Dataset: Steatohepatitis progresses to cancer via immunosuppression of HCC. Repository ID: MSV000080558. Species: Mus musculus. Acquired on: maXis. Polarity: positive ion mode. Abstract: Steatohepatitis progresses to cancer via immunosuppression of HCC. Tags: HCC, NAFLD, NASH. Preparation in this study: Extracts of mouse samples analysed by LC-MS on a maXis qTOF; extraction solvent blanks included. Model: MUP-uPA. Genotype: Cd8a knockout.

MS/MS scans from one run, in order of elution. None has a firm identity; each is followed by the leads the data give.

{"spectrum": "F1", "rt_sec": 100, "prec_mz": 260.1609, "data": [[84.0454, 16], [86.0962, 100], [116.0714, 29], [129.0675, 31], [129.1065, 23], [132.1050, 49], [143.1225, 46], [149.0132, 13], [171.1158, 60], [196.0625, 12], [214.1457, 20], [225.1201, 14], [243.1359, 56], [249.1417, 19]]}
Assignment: C11H22N3O4+; most likely C11H21N3O4 as [M+H]+. No structure assigned. Class: Carboxylic acids and derivatives.
Peak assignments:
  243.1359: C11H19N2O4+ (NH3 lost)
  171.1158: C8H15N2O2+ (C3H7NO2 lost)
  129.0675: C5H9N2O2+
  116.0714: C5H10NO2+
  86.0962: C5H12N+
  84.0454: C4H6NO+
Ranked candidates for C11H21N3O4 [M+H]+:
  Ala-Gly-Ile, CCC(C)C(NC(=O)CNC(=O)C(C)N)C(=O)O, p=0.05
  Gly-Ala-Ile, CCC(C)C(NC(=O)C(C)NC(=O)CN)C(=O)O, p=0.05
  CC(C)CC(NC(=O)CCC(N)C(N)=O)C(=O)O (in silico), p=0.04
  something else, p=0.86

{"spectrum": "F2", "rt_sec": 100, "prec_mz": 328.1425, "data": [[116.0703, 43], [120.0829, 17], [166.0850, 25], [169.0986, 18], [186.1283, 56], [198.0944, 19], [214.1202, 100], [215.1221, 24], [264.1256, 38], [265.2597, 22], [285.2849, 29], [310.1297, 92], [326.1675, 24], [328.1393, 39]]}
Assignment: C15H22NO7+; most likely C15H21NO7 as [M+H]+. No structure assigned. This scan alone may not settle the call.
Peak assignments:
  328.1393: C15H22NO7+ (precursor)
  310.1297: C15H20NO6+ (H2O lost)
  264.1256: C14H18NO4+ (CH2O2 + H2O lost)
  198.0944: C13H12NO+
  186.1283: C13H16N+
  120.0829: C8H10N+
  116.0703: C5H10NO2+

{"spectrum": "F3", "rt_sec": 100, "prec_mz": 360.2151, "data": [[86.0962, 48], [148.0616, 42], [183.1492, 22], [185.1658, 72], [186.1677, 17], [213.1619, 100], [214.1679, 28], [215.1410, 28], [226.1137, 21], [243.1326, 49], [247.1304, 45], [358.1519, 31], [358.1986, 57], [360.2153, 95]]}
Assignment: Best ion formula, uncertain: C16H30N3O6+.
Peak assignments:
  360.2153: C16H30N3O6+ (precursor)
  247.1304: C10H19N2O5+
  215.1410: C10H19N2O3+
  213.1619: C11H21N2O2+
  185.1658: C10H21N2O+
  183.1492: C10H19N2O+
  148.0616: C5H10NO4+
  86.0962: C5H12N+
Ranked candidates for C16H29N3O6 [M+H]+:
  Leu-Val-Glu, CC(C)CC(N)C(=O)NC(C(=O)NC(CCC(=O)O)C(=O)O)C(C)C, p=0.10
  something else, p=0.90

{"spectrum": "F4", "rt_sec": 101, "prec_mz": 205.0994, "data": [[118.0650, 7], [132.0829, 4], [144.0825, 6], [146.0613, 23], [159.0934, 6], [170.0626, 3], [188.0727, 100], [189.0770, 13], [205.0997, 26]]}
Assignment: [M+H]+ of C11H12N2O2, probably Tryptophan, NC(Cc1c[nH]c2ccccc12)C(=O)O.
Peak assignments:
  205.0997: C11H13N2O2+ (precursor)
  188.0727: C11H10NO2+ (NH3 lost)
  159.0934: C10H11N2+ tryptophan immonium
  146.0613: C9H8NO+ (C2H5NO lost)
  144.0825: C10H10N+ (CH3NO2 lost)
  132.0829: C9H10N+ (C2H3NO2 lost)
  118.0650: C8H8N+ (C3H5NO2 lost)
Ranked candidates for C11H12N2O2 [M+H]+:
  Tryptophan, NC(Cc1c[nH]c2ccccc12)C(=O)O, p=0.84
  something else, p=0.16

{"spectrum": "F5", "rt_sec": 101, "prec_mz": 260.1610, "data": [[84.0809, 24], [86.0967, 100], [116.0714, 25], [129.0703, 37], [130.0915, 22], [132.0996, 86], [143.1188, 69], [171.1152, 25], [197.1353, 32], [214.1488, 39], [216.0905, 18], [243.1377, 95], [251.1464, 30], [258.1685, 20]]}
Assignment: C11H22N3O4+; most likely C11H21N3O4 as [M+H]+. No structure assigned.
Peak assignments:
  243.1377: C11H19N2O4+ (NH3 lost)
  171.1152: C8H15N2O2+ (C3H7NO2 lost)
  143.1188: C7H15N2O+
  129.0703: C10H9+
  116.0714: C5H10NO2+
  86.0967: C5H12N+
  84.0809: C5H10N+
Ranked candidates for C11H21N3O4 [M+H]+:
  CC(C)CC(NC(=O)CCC(N)C(N)=O)C(=O)O (in silico), p=0.11
  Gln-Leu, CC(C)CC(NC(=O)C(N)CCC(N)=O)C(=O)O, p=0.04
  something else, p=0.85

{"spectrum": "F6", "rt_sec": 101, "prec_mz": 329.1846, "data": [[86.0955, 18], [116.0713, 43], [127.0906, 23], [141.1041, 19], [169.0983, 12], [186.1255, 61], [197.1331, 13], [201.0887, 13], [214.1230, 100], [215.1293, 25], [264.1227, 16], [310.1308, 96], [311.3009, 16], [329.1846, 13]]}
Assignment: [M+H]+ of C14H24N4O5; a weak lead is Asn-Val-Pro, CC(C)C(NC(=O)C(N)CC(N)=O)C(=O)N1CCCC1C(=O)O or something close to it.
Peak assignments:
  329.1846: C14H25N4O5+ (precursor)
  201.0887: C8H13N2O4+
  186.1255: C8H16N3O2+
  169.0983: C8H13N2O2+
  141.1041: C7H13N2O+
  116.0713: C5H10NO2+
  86.0955: C5H12N+
Ranked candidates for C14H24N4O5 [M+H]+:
  Asn-Val-Pro, CC(C)C(NC(=O)C(N)CC(N)=O)C(=O)N1CCCC1C(=O)O, p=0.43
  something else, p=0.57

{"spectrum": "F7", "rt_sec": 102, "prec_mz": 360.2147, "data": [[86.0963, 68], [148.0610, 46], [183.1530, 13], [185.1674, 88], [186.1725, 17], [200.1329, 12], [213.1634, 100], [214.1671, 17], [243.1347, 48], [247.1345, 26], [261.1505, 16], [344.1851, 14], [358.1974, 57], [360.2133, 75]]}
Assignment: C16H30N3O6+; most likely C16H29N3O6 as [M+H]+. No structure assigned. This scan alone may not settle the call.
Peak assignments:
  360.2133: C16H30N3O6+ (precursor)
  344.1851: C15H26N3O6+ (CH4 lost)
  247.1345: C15H19O3+
  243.1347: C11H19N2O4+
  213.1634: C11H21N2O2+
  185.1674: C10H21N2O+
  148.0610: C5H10NO4+
  86.0963: C5H12N+
Ranked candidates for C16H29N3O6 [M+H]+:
  Leu-Val-Glu, CC(C)CC(N)C(=O)NC(C(=O)NC(CCC(=O)O)C(=O)O)C(C)C, p=0.11
  Ile-Val-Glu, CCC(C)C(N)C(=O)NC(C(=O)NC(CCC(=O)O)C(=O)O)C(C)C, p=0.06
  Val-Leu-Glu, CC(C)CC(NC(=O)C(N)C(C)C)C(=O)NC(CCC(=O)O)C(=O)O, p=0.03
  Val-Ile-Glu, CCC(C)C(NC(=O)C(N)C(C)C)C(=O)NC(CCC(=O)O)C(=O)O, p=0.03
  something else, p=0.77

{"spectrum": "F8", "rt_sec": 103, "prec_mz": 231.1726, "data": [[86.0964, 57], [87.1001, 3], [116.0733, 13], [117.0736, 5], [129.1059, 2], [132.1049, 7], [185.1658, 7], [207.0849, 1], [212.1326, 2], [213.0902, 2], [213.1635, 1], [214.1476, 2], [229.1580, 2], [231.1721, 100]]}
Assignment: C11H23N2O3+; most likely C11H22N2O3 as [M+H]+. No structure assigned.
Peak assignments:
  231.1721: C11H23N2O3+ (precursor)
  185.1658: C10H21N2O+ (CH2O2 lost)
  116.0733: C5H10NO2+
  86.0964: C5H12N+
Ranked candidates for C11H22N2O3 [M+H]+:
  CCCCNCC(=O)NC(C(=O)O)C(C)C, p=0.30
  Leucylvaline, CC(C)CC(N)C(=O)NC(C(=O)O)C(C)C, p=0.12
  H-Ile-Val-OH, CCC(C)C(N)C(=O)NC(C(=O)O)C(C)C, p=0.07
  Valylleucine, CC(C)CC(NC(=O)C(N)C(C)C)C(=O)O, p=0.04
  something else, p=0.47

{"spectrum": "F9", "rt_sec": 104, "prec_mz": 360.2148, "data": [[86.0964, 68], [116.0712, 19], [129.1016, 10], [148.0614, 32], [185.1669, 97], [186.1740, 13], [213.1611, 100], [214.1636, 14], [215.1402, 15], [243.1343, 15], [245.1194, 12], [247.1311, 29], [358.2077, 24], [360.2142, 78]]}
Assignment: [M+H]+ of C16H29N3O6; a weak lead is Ile-Val-Glu, CCC(C)C(N)C(=O)NC(C(=O)NC(CCC(=O)O)C(=O)O)C(C)C or something close to it.
Peak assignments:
  247.1311: C10H19N2O5+
  245.1194: C15H17O3+
  243.1343: C11H19N2O4+
  215.1402: C10H19N2O3+
  213.1611: C11H21N2O2+
  185.1669: C10H21N2O+
  148.0614: C5H10NO4+
  129.1016: C6H13N2O+
  116.0712: C5H10NO2+
  86.0964: C5H12N+
Ranked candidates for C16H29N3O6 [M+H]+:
  Leu-Val-Glu, CC(C)CC(N)C(=O)NC(C(=O)NC(CCC(=O)O)C(=O)O)C(C)C, p=0.18
  Ile-Val-Glu, CCC(C)C(N)C(=O)NC(C(=O)NC(CCC(=O)O)C(=O)O)C(C)C, p=0.09
  Val-Leu-Glu, CC(C)CC(NC(=O)C(N)C(C)C)C(=O)NC(CCC(=O)O)C(=O)O, p=0.04
  something else, p=0.69

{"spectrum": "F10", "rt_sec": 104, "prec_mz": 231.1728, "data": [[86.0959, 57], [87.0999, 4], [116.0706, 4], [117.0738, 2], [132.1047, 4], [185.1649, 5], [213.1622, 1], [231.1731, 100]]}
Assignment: C11H23N2O3+; most likely C11H22N2O3 as [M+H]+. No structure assigned. Class: Carboxylic acids and derivatives.
Peak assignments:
  231.1731: C11H23N2O3+ (precursor)
  185.1649: C10H21N2O+ (CH2O2 lost)
  132.1047: C6H14NO2+ (C5H9NO lost)
  116.0706: C5H10NO2+
  86.0959: C5H12N+
Ranked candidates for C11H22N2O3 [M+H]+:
  CCCCNCC(=O)NC(C(=O)O)C(C)C, p=0.30
  Leucylvaline, CC(C)CC(N)C(=O)NC(C(=O)O)C(C)C, p=0.12
  H-Ile-Val-OH, CCC(C)C(N)C(=O)NC(C(=O)O)C(C)C, p=0.07
  Valylleucine, CC(C)CC(NC(=O)C(N)C(C)C)C(=O)O, p=0.04
  something else, p=0.47

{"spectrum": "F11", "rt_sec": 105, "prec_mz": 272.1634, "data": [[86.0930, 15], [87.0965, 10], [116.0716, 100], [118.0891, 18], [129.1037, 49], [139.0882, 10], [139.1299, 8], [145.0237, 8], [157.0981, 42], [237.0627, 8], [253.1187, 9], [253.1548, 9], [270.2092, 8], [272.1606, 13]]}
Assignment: Best ion formula, uncertain: C12H22N3O4+. This scan alone may not settle the call.
Peak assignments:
  272.1606: C12H22N3O4+ (precursor)
  157.0981: C7H13N2O2+
  145.0237: C4H5N2O4+
  139.0882: C7H11N2O+
  129.1037: C6H13N2O+
  116.0716: C5H10NO2+

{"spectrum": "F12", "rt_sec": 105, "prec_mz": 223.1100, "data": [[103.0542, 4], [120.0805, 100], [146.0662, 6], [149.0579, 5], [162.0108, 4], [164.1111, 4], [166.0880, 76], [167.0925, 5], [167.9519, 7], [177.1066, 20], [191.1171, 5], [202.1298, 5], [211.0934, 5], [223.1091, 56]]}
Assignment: [M+H]+ of C11H14N2O3; a weak lead is Glycyl-phenylalanine, NCC(=O)NC(Cc1ccccc1)C(=O)O or something close to it. Class: Carboxylic acids and derivatives. This scan alone may not settle the call.
Peak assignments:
  223.1091: C11H15N2O3+ (precursor)
  166.0880: C9H12NO2+ (C2H3NO lost)
  120.0805: C8H10N+
  103.0542: C8H7+
Ranked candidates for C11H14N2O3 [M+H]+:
  Glycyl-phenylalanine, NCC(=O)NC(Cc1ccccc1)C(=O)O, p=0.54
  something else, p=0.46

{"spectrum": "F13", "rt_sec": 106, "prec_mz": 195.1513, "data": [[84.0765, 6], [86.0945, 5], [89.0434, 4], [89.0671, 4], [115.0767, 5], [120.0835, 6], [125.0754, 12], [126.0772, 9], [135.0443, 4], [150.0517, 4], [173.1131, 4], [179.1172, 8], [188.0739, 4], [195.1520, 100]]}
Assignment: Not annotated.

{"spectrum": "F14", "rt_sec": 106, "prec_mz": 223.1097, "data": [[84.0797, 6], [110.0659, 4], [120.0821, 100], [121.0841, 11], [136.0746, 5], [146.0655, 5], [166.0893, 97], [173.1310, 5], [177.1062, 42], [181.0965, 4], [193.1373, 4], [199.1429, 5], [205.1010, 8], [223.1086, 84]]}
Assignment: [M+H]+ of C11H14N2O3; a weak lead is Glycyl-phenylalanine, NCC(=O)NC(Cc1ccccc1)C(=O)O or something close to it. This scan alone may not settle the call.
Peak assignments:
  223.1086: C11H15N2O3+ (precursor)
  205.1010: C11H13N2O2+ (H2O lost)
  181.0965: C9H13N2O2+ (C2H2O lost)
  166.0893: C9H12NO2+ (C2H3NO lost)
  120.0821: C8H10N+
  84.0797: C5H10N+
Ranked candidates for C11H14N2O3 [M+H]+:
  Glycyl-phenylalanine, NCC(=O)NC(Cc1ccccc1)C(=O)O, p=0.54
  something else, p=0.46

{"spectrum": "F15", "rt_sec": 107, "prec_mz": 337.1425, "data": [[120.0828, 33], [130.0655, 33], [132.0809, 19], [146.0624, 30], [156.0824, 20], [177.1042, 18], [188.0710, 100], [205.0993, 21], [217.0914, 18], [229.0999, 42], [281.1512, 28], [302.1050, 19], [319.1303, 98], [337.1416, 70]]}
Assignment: Best ion formula, uncertain: C16H21N2O6+.
Peak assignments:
  337.1416: C16H21N2O6+ (precursor)
  319.1303: C16H19N2O5+ (H2O lost)
  302.1050: C16H16NO5+ (H2O + NH3 lost)
  281.1512: C14H21N2O4+ (C2O2 lost)
  229.0999: C13H13N2O2+
  205.0993: C11H13N2O2+
  188.0710: C11H10NO2+
  177.1042: C10H13N2O+
  156.0824: C11H10N+
  146.0624: C9H8NO+
  132.0809: C9H10N+
  130.0655: C9H8N+
  120.0828: C8H10N+

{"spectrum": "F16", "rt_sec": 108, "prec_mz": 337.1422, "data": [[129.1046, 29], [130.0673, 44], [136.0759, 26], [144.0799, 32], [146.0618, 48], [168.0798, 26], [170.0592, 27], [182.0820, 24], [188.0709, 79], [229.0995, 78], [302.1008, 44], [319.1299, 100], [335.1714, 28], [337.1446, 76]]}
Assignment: C16H21N2O6+; most likely C16H20N2O6 as [M+H]+. No structure assigned.
Peak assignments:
  337.1446: C16H21N2O6+ (precursor)
  319.1299: C16H19N2O5+ (H2O lost)
  229.0995: C13H13N2O2+
  188.0709: C11H10NO2+
  182.0820: C9H12NO3+
  146.0618: C9H8NO+
  136.0759: C8H10NO+
  130.0673: C9H8N+
  129.1046: C6H13N2O+
Ranked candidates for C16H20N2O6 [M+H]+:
  NC(Cc1cn(C2OC(CO)C(O)C2O)c2ccccc12)C(=O)O (in silico), p=0.11
  something else, p=0.89

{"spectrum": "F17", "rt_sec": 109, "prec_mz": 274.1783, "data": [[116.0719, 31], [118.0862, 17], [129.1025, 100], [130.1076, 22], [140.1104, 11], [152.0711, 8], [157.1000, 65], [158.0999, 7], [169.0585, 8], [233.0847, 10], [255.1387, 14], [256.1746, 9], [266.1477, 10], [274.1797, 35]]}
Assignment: [M+H]+ of C12H23N3O4; a weak lead is Gly-Val-Val, CC(C)C(NC(=O)C(NC(=O)CN)C(C)C)C(=O)O or something close to it. This scan alone may not settle the call.
Peak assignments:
  274.1797: C12H24N3O4+ (precursor)
  157.1000: C7H13N2O2+
  129.1025: C6H13N2O+
  118.0862: C5H12NO2+
  116.0719: C5H10NO2+
Ranked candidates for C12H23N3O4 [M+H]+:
  Gly-Val-Val, CC(C)C(NC(=O)C(NC(=O)CN)C(C)C)C(=O)O, p=0.56
  something else, p=0.44

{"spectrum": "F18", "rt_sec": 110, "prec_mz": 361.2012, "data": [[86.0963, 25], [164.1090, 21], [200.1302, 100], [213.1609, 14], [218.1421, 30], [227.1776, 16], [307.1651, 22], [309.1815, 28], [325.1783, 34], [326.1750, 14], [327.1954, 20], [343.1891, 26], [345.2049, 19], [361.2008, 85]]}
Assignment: Best ion formula, uncertain: C16H29N2O7+.
Peak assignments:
  361.2008: C16H29N2O7+ (precursor)
  343.1891: C16H27N2O6+ (H2O lost)
  325.1783: C16H25N2O5+ (2 H2O lost)
  227.1776: C12H23N2O2+
  218.1421: C10H20NO4+
  213.1609: C11H21N2O2+
  200.1302: C10H18NO3+
  164.1090: C10H14NO+
  86.0963: C5H12N+

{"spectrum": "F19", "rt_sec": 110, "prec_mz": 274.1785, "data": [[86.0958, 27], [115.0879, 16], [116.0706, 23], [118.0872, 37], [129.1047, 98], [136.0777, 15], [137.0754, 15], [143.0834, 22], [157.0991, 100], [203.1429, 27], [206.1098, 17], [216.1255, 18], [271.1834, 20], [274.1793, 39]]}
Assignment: Best ion formula, uncertain: C12H24N3O4+. This scan alone may not settle the call.
Peak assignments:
  274.1793: C12H24N3O4+ (precursor)
  216.1255: C10H18NO4+ (C2H6N2 lost)
  157.0991: C7H13N2O2+
  143.0834: C6H11N2O2+
  136.0777: C8H10NO+
  129.1047: C6H13N2O+
  118.0872: C5H12NO2+
  116.0706: C5H10NO2+
  115.0879: C5H11N2O+
  86.0958: C5H12N+
Ranked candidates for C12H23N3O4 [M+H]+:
  Ala-Ala-Leu, CC(C)CC(NC(=O)C(C)NC(=O)C(C)N)C(=O)O, p=0.22
  Ala-Ala-Ile, CCC(C)C(NC(=O)C(C)NC(=O)C(C)N)C(=O)O, p=0.05
  something else, p=0.73

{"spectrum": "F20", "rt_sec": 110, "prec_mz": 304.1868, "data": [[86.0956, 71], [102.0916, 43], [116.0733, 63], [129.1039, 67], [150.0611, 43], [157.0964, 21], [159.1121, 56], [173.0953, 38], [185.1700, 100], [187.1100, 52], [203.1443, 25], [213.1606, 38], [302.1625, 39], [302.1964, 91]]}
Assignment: Best ion formula, uncertain: C13H26N3O5+. This scan alone may not settle the call.

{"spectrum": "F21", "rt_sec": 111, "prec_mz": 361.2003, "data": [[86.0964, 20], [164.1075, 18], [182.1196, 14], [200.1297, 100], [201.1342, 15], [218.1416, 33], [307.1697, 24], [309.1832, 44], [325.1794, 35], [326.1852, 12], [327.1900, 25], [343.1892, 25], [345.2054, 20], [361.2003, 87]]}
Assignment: Best ion formula, uncertain: C16H29N2O7+.
Peak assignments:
  361.2003: C16H29N2O7+ (precursor)
  343.1892: C16H27N2O6+ (H2O lost)
  325.1794: C16H25N2O5+ (2 H2O lost)
  307.1697: C16H23N2O4+ (3 H2O lost)
  218.1416: C10H20NO4+
  200.1297: C10H18NO3+
  182.1196: C10H16NO2+
  164.1075: C10H14NO+
  86.0964: C5H12N+

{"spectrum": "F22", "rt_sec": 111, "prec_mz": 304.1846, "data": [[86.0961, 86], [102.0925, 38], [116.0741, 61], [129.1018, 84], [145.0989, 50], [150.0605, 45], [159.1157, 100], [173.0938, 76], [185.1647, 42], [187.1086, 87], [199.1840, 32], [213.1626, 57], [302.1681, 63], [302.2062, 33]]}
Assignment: Low-mass fragments fit 86.0961 C5H12N+.

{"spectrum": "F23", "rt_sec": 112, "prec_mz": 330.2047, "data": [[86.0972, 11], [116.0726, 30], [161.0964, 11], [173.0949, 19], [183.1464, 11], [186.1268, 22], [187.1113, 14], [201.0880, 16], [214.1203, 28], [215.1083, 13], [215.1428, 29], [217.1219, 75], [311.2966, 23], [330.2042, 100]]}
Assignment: C15H28N3O5+; most likely C15H27N3O5 as [M+H]+. No structure assigned. This scan alone may not settle the call.
Peak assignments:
  330.2042: C15H28N3O5+ (precursor)
  215.1083: C14H15O2+
  214.1203: C9H16N3O3+
  201.0880: C8H13N2O4+
  173.0949: C7H13N2O3+
  161.0964: C11H13O+
  116.0726: C5H10NO2+
  86.0972: C5H12N+
Ranked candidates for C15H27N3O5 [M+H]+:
  Thr-Pro-Ile, CCC(C)C(NC(=O)C1CCCN1C(=O)C(N)C(C)O)C(=O)O, p=0.17
  Ile-Pro-Thr, CCC(C)C(N)C(=O)N1CCCC1C(=O)NC(C(=O)O)C(C)O, p=0.15
  Leu-Pro-Thr, CC(C)CC(N)C(=O)N1CCCC1C(=O)NC(C(=O)O)C(C)O, p=0.09
  Thr-Pro-Leu, CC(C)CC(NC(=O)C1CCCN1C(=O)C(N)C(C)O)C(=O)O, p=0.05
  something else, p=0.54

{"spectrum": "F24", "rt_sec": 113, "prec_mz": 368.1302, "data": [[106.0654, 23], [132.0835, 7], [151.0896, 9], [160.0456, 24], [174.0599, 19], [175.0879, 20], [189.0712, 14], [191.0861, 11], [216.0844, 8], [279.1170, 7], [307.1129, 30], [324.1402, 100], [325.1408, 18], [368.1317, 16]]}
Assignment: [M+H]+ of C16H21N3O5S; a weak lead is CC1(C)SC(C(NC(=O)C(N)c2ccccc2)C(=O)O)NC1C(=O)O or something close to it.
Peak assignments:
  368.1317: C16H22N3O5S+ (precursor)
  324.1402: C15H22N3O3S+ (CO2 lost)
  307.1129: C15H19N2O3S+ (CH3NO2 lost)
  279.1170: C14H19N2O2S+ (C2H3NO3 lost)
  216.0844: C13H14NS+
  175.0879: C10H11N2O+
  174.0599: C7H12NO2S+
  160.0456: C6H10NO2S+
  106.0654: C7H8N+
Ranked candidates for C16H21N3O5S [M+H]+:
  CC1(C)SC(C(NC(=O)C(N)c2ccccc2)C(=O)O)NC1C(=O)O, p=0.51
  something else, p=0.49

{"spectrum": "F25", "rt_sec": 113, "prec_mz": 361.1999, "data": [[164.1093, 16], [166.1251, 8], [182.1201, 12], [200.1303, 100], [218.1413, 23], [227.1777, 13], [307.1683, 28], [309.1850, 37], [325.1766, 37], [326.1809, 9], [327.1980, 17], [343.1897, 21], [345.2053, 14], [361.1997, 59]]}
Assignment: C16H29N2O7+; most likely C16H28N2O7 as [M+H]+. No structure assigned.
Peak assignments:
  361.1997: C16H29N2O7+ (precursor)
  343.1897: C16H27N2O6+ (H2O lost)
  325.1766: C16H25N2O5+ (2 H2O lost)
  307.1683: C16H23N2O4+ (3 H2O lost)
  227.1777: C12H23N2O2+
  218.1413: C10H20NO4+
  200.1303: C10H18NO3+
  182.1201: C10H16NO2+
  166.1251: C10H16NO+
  164.1093: C10H14NO+

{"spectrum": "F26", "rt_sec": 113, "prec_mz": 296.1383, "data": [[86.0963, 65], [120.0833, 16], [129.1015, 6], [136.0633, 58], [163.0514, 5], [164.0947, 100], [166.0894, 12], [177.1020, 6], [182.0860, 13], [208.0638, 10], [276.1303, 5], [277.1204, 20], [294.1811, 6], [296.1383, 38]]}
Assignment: [M+H]+ of C12H17N5O4; a weak lead is N6,N6-Dimethyladenosine, CN(C)c1ncnc2c1ncn2C1OC(CO)C(O)C1O or something close to it. Class: Purine nucleosides. This scan alone may not settle the call.
Peak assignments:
  296.1383: C12H18N5O4+ (precursor)
  166.0894: C9H12NO2+
  164.0947: C7H10N5+
  163.0514: C8H7N2O2+
  120.0833: C8H10N+
  86.0963: C5H12N+
Ranked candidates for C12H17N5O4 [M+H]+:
  n6-ethyladenosine, CCNc1ncnc2c1ncn2C1OC(CO)C(O)C1O, p=0.29
  N6,N6-Dimethyladenosine, CN(C)c1ncnc2c1ncn2C1OC(CO)C(O)C1O, p=0.06
  something else, p=0.65

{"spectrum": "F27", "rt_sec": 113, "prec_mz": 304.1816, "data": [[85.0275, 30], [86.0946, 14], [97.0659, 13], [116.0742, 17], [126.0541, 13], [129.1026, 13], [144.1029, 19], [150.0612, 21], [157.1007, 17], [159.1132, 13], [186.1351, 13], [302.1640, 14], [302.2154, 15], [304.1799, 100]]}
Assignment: Best ion formula, uncertain: C15H22N5O2+. This scan alone may not settle the call.
Peak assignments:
  304.1799: C15H22N5O2+ (precursor)
  186.1351: C7H16N5O+
  159.1132: C7H15N2O2+
  157.1007: C12H13+
  144.1029: C7H14NO2+
  129.1026: C6H13N2O+
  97.0659: C6H9O+
Ranked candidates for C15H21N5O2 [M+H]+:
  N=C(N)NCCCC1NC(=O)C(Cc2ccccc2)NC1=O, p=0.47
  something else, p=0.53

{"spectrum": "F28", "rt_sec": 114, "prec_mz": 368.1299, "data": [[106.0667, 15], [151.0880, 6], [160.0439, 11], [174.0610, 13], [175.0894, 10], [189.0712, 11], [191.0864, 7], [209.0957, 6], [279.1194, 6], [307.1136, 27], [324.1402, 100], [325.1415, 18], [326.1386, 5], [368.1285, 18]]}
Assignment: [M+H]+ of C16H21N3O5S; a weak lead is CC1(C)SC(C(NC(=O)C(N)c2ccccc2)C(=O)O)NC1C(=O)O or something close to it.
Peak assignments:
  368.1285: C16H22N3O5S+ (precursor)
  324.1402: C15H22N3O3S+ (CO2 lost)
  307.1136: C15H19N2O3S+ (CH3NO2 lost)
  279.1194: C14H19N2O2S+ (C2H3NO3 lost)
  174.0610: C7H12NO2S+
  160.0439: C6H10NO2S+
  151.0880: C8H11N2O+
  106.0667: C7H8N+
Ranked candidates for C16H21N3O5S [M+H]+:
  CC1(C)SC(C(NC(=O)C(N)c2ccccc2)C(=O)O)NC1C(=O)O, p=0.51
  something else, p=0.49

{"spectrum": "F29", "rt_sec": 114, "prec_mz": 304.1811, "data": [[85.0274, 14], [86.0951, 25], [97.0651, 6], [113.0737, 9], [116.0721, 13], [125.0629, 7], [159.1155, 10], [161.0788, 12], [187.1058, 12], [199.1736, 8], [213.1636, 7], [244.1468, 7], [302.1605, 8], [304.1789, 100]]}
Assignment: Best ion formula, uncertain: C15H22N5O2+. This scan alone may not settle the call.
